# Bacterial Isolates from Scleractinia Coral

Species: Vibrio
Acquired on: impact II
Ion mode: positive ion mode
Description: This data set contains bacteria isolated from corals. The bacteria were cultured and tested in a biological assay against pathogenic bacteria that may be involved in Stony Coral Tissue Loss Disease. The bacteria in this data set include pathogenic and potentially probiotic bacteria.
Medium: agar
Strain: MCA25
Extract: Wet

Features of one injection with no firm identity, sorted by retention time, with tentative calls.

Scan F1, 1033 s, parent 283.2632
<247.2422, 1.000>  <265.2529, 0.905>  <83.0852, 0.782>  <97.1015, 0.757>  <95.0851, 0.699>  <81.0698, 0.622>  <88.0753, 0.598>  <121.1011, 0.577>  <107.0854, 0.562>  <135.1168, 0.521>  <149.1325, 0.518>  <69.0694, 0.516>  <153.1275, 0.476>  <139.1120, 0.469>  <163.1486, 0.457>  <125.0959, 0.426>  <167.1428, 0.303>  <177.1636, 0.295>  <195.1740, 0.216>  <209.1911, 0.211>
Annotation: Likely formula C18H34O2 ([M+H]+, ion C18H35O2+). Class: Fatty Acyls. Confidence 0.86.
Assigned peaks: m/z 265.2529 C18H33O+ (H2O lost); m/z 247.2422 C18H31+ (2 H2O lost); m/z 209.1911 C14H25O+ (C4H10O lost); m/z 195.1740 C13H23O+ (C5H12O lost); m/z 167.1428 C11H19O+; m/z 153.1275 C10H17O+; m/z 149.1325 C11H17+; m/z 139.1120 C9H15O+; m/z 135.1168 C10H15+; m/z 125.0959 C8H13O+; m/z 121.1011 C9H13+; m/z 107.0854 C8H11+; m/z 97.1015 C7H13+; m/z 95.0851 C7H11+; m/z 83.0852 C6H11+; m/z 81.0698 C6H9+; m/z 69.0694 C5H9+

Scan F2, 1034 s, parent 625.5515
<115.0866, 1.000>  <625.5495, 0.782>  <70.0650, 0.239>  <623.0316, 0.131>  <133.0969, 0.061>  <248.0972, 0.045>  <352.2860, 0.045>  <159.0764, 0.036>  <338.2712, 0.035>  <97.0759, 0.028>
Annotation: Likely formula C37H72N2O5 ([M+H]+, ion C37H73N2O5+). Class: Carboxylic acids and derivatives. Confidence 0.98.
Structure candidates for C37H72N2O5 [M+H]+, most likely first: CCCCCCCCCCCCCCCC(=O)OC(CCCCCCCCCCCCC)CC(=O)NC(CCCN)C(=O)O (0.20); CCCCCCCCCCCCCCCC(=O)OC(CCCCCCCC)CCCCCCC(=O)NC(CCCN)C(=O)O (0.05); none of these (0.75)
Assigned peaks: m/z 625.5495 C37H73N2O5+ (precursor); m/z 352.2860 C21H38NO3+; m/z 133.0969 C5H13N2O2+; m/z 115.0866 C5H11N2O+; m/z 70.0650 C4H8N+

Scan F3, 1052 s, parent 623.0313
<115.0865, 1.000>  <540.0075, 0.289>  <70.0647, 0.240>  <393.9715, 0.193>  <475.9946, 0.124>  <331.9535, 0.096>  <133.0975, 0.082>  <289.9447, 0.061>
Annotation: Fragments with one fitting formula: 115.0865 C5H11N2O+, 70.0647 C4H8N+.

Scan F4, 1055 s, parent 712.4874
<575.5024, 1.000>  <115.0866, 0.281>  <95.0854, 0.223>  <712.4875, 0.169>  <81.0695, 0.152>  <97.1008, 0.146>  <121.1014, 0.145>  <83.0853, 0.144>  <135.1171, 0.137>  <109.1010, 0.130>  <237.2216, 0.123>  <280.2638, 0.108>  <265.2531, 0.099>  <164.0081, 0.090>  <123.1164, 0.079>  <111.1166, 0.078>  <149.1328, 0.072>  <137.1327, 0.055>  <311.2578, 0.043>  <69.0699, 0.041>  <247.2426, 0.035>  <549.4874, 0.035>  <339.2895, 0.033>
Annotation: Likely the lipid PE 32:1 (C37H72NO8P, [M+Na]+). This ion alone may not settle the call. Confidence 0.76.
Assigned peaks: m/z 712.4875 C37H72NNaO8P+ (precursor); m/z 575.5024 C35H68NaO4+; m/z 280.2638 C18H34NO+; m/z 265.2531 C18H33O+; m/z 237.2216 C16H29O+; m/z 164.0081 C2H8NNaO4P+; m/z 149.1328 C11H17+; m/z 137.1327 C10H17+; m/z 135.1171 C10H15+; m/z 123.1164 C9H15+; m/z 121.1014 C9H13+; m/z 111.1166 C8H15+; m/z 109.1010 C8H13+; m/z 97.1008 C7H13+; m/z 95.0854 C7H11+; m/z 83.0853 C6H11+; m/z 81.0695 C6H9+; m/z 69.0699 C5H9+

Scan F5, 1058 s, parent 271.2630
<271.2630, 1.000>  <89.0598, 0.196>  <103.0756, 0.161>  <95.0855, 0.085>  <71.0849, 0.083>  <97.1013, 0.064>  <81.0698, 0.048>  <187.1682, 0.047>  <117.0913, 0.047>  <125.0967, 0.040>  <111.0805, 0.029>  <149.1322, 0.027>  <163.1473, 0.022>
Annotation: Likely formula C17H34O2 ([M+H]+, ion C17H35O2+). Class: Fatty Acyls. Confidence 0.97.
Structure candidates for C17H34O2 [M+H]+, most likely first: FA 17:0, CCCCCCCCCCCCCCCCC(=O)O (0.21); Ethyl pentadecanoate, CCCCCCCCCCCCCCC(=O)OCC (0.08); none of these (0.71)
Assigned peaks: m/z 271.2630 C17H35O2+ (precursor); m/z 187.1682 C11H23O2+ (C6H12 lost); m/z 149.1322 C11H17+; m/z 125.0967 C8H13O+; m/z 117.0913 C6H13O2+; m/z 111.0805 C7H11O+; m/z 103.0756 C5H11O2+; m/z 97.1013 C7H13+; m/z 95.0855 C7H11+; m/z 81.0698 C6H9+; m/z 71.0849 C5H11+

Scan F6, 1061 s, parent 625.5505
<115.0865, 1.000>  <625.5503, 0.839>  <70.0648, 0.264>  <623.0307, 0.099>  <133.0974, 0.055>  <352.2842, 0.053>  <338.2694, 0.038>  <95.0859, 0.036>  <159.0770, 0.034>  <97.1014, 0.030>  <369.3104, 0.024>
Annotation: Likely formula C37H72N2O5 ([M+H]+, ion C37H73N2O5+). Class: Carboxylic acids and derivatives. Confidence 0.98.
Structure candidates for C37H72N2O5 [M+H]+, most likely first: CCCCCCCCCCCCCCCC(=O)OC(CCCCCCCCCCCCC)CC(=O)NC(CCCN)C(=O)O (0.20); CCCCCCCCCCCCCCCC(=O)OC(CCCCCCCC)CCCCCCC(=O)NC(CCCN)C(=O)O (0.05); none of these (0.75)
Assigned peaks: m/z 625.5503 C37H73N2O5+ (precursor); m/z 352.2842 C21H38NO3+; m/z 133.0974 C5H13N2O2+; m/z 115.0865 C5H11N2O+; m/z 70.0648 C4H8N+

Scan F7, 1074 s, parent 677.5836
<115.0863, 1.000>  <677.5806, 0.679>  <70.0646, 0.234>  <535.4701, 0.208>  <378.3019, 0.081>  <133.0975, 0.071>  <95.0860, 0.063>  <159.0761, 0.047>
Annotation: Tentatively CCCCCC=CCC=CCCCCCCCCCC(=O)OC(CCCCCCCC)CCCCCCC(=O)NC(CCCN)C(=O)O or a related isomer (C41H76N2O5, [M+H]+). Confidence 0.52.
Structure candidates for C41H76N2O5 [M+H]+, most likely first: CCCCCCCCC=CCCCCCCCC(=O)OC(C=CCCCCCCCC)CCCCCCC(=O)NC(CCCN)C(=O)O (0.18); CCCCCC=CCC=CCCCCCCCC(=O)OC(CCCCCCCCC)CCCCCCCC(=O)NC(CCCN)C(=O)O (0.06); CCCCCC=CCC=CCCCCCCCCCC(=O)OC(CCCCCCCC)CCCCCCC(=O)NC(CCCN)C(=O)O (0.04); CCCCCCC=CCC=CCCCCCCCC(=O)OC(CCCCCCCC)CCCCCCCC(=O)NC(CCCN)C(=O)O (0.04); CCCCCCC=CCC=CCCCCCCCCCC(=O)OC(CCCCCCC)CCCCCCC(=O)NC(CCCN)C(=O)O (0.04); none of these (0.64)
Assigned peaks: m/z 677.5806 C41H77N2O5+ (precursor); m/z 535.4701 C34H63O4+; m/z 378.3019 C23H40NO3+; m/z 159.0761 C6H11N2O3+; m/z 133.0975 C5H13N2O2+; m/z 115.0863 C5H11N2O+; m/z 95.0860 C7H11+; m/z 70.0646 C4H8N+

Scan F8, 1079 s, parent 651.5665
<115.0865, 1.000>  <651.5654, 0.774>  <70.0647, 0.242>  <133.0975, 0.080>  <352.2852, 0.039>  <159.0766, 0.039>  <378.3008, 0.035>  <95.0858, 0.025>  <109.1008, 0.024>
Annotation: Tentatively CCCCCCCCC=CCCCCCCCCCCCC(=O)OC(CCCCC)CCCCCC(=O)NC(CCCN)C(=O)O or a related isomer (C39H74N2O5, [M+H]+). Class: Carboxylic acids and derivatives. Confidence 0.53.
Assigned peaks: m/z 651.5654 C39H75N2O5+ (precursor); m/z 133.0975 C5H13N2O2+; m/z 115.0865 C5H11N2O+; m/z 70.0647 C4H8N+

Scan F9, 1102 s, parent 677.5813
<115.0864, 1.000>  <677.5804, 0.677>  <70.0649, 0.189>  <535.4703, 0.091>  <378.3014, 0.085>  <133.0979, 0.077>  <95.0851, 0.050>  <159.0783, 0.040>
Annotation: Tentatively CCCCCC=CCC=CCCCCCCCCCC(=O)OC(CCCCCCCC)CCCCCCC(=O)NC(CCCN)C(=O)O or a related isomer (C41H76N2O5, [M+H]+). Confidence 0.52.
Structure candidates for C41H76N2O5 [M+H]+, most likely first: CCCCCCCCC=CCCCCCCCC(=O)OC(C=CCCCCCCCC)CCCCCCC(=O)NC(CCCN)C(=O)O (0.18); CCCCCC=CCC=CCCCCCCCC(=O)OC(CCCCCCCCC)CCCCCCCC(=O)NC(CCCN)C(=O)O (0.06); CCCCCC=CCC=CCCCCCCCCCC(=O)OC(CCCCCCCC)CCCCCCC(=O)NC(CCCN)C(=O)O (0.04); CCCCCCC=CCC=CCCCCCCCC(=O)OC(CCCCCCCC)CCCCCCCC(=O)NC(CCCN)C(=O)O (0.04); CCCCCCC=CCC=CCCCCCCCCCC(=O)OC(CCCCCCC)CCCCCCC(=O)NC(CCCN)C(=O)O (0.04); none of these (0.64)
Assigned peaks: m/z 677.5804 C41H77N2O5+ (precursor); m/z 535.4703 C34H63O4+; m/z 378.3014 C23H40NO3+; m/z 133.0979 C5H13N2O2+; m/z 115.0864 C5H11N2O+; m/z 95.0851 C7H11+; m/z 70.0649 C4H8N+

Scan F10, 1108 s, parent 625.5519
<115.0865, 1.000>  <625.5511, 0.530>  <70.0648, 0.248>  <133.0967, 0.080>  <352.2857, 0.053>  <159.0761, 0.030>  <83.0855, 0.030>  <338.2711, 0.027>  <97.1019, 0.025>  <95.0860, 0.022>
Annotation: Likely formula C37H72N2O5 ([M+H]+, ion C37H73N2O5+). Class: Carboxylic acids and derivatives. Confidence 0.96.
Structure candidates for C37H72N2O5 [M+H]+, most likely first: CCCCCCCCCCCCCCCC(=O)OC(CCCCCCCCCCCCC)CC(=O)NC(CCCN)C(=O)O (0.20); CCCCCCCCCCCCCCCC(=O)OC(CCCCCCCC)CCCCCCC(=O)NC(CCCN)C(=O)O (0.05); none of these (0.75)
Assigned peaks: m/z 625.5511 C37H73N2O5+ (precursor); m/z 352.2857 C21H38NO3+; m/z 133.0967 C5H13N2O2+; m/z 115.0865 C5H11N2O+; m/z 70.0648 C4H8N+

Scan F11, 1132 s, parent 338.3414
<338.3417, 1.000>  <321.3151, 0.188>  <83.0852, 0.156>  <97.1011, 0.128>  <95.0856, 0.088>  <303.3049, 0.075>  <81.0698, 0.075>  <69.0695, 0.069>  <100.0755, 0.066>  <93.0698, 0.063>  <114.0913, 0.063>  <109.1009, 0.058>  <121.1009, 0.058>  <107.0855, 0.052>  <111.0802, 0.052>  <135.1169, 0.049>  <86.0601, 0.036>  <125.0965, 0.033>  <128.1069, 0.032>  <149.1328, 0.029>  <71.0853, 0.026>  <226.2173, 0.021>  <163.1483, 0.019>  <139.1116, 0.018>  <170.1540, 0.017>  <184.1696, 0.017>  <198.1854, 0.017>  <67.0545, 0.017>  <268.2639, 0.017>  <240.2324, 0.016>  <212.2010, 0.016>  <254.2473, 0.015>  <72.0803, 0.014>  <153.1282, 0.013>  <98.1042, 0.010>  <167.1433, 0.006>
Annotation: Likely formula C22H43NO ([M+H]+, ion C22H44NO+). Class: Fatty Acyls. Confidence 0.94.
Assigned peaks: m/z 338.3417 C22H44NO+ (precursor); m/z 321.3151 C22H41O+ (NH3 lost); m/z 303.3049 C22H39+ (H2O + NH3 lost); m/z 268.2639 C17H34NO+ (C5H10 lost); m/z 254.2473 C16H32NO+ (C6H12 lost); m/z 240.2324 C15H30NO+ (C7H14 lost); m/z 226.2173 C14H28NO+; m/z 212.2010 C13H26NO+; m/z 198.1854 C12H24NO+; m/z 184.1696 C11H22NO+; m/z 170.1540 C10H20NO+; m/z 163.1483 C12H19+; m/z 153.1282 C10H17O+; m/z 149.1328 C11H17+; m/z 139.1116 C9H15O+; m/z 135.1169 C10H15+; m/z 128.1069 C7H14NO+; m/z 125.0965 C8H13O+; m/z 121.1009 C9H13+; m/z 114.0913 C6H12NO+; m/z 111.0802 C7H11O+; m/z 109.1009 C8H13+; m/z 107.0855 C8H11+; m/z 100.0755 C5H10NO+; m/z 97.1011 C7H13+; m/z 95.0856 C7H11+; m/z 93.0698 C7H9+; m/z 86.0601 C4H8NO+; m/z 83.0852 C6H11+; m/z 81.0698 C6H9+; m/z 72.0803 C4H10N+; m/z 71.0853 C5H11+; m/z 69.0695 C5H9+; m/z 67.0545 C5H7+

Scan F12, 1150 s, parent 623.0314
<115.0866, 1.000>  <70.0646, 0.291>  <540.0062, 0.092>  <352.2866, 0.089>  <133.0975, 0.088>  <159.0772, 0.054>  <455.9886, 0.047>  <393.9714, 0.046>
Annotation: Fragments with one fitting formula: 115.0866 C5H11N2O+, 70.0646 C4H8N+.

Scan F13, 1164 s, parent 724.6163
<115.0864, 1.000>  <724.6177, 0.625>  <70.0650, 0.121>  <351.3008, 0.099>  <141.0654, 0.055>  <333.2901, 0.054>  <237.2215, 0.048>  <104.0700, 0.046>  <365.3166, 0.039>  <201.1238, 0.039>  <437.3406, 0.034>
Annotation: Fragments with one fitting formula: 141.0654 C6H9N2O2+, 115.0864 C5H11N2O+, 70.0650 C4H8N+.

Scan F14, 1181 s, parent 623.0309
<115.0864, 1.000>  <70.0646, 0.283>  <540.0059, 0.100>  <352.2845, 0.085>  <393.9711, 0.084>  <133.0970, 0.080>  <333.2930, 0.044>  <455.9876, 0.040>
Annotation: Fragments with one fitting formula: 133.0970 C5H13N2O2+, 115.0864 C5H11N2O+, 70.0646 C4H8N+.

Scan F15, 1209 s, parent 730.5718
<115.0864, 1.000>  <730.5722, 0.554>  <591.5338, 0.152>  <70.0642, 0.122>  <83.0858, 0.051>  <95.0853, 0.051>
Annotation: Ion formula probably C47H76N3OS+. Confidence 0.51.
Assigned peaks: m/z 730.5722 C47H76N3OS+ (precursor); m/z 115.0864 C5H11N2O+; m/z 95.0853 C7H11+; m/z 83.0858 C6H11+; m/z 70.0642 C4H8N+

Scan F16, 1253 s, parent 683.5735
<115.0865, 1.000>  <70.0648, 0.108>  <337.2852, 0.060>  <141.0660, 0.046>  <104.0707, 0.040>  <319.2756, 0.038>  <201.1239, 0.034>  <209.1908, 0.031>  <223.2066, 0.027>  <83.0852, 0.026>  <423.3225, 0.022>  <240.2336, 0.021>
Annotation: Fragments with one fitting formula: 115.0865 C5H11N2O+, 70.0648 C4H8N+.
